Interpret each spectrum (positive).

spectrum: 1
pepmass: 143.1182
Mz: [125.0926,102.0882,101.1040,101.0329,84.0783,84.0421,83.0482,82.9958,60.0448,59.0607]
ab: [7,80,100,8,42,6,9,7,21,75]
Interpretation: Ion formula probably C7H15N2O+. This spectrum alone may not be enough to confirm it. RT 8 s.

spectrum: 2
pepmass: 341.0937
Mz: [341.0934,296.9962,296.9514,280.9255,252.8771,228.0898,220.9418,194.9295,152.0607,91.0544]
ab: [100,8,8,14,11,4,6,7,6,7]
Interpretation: Ion formula probably C19H18O4P+. RT 9 s.

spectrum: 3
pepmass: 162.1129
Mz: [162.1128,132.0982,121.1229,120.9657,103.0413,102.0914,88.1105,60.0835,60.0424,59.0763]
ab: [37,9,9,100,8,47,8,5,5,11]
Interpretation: The ion is C7H16NO3+. RT 21 s.

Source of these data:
Method: positive ion mode
Run type: pooled QC
Project: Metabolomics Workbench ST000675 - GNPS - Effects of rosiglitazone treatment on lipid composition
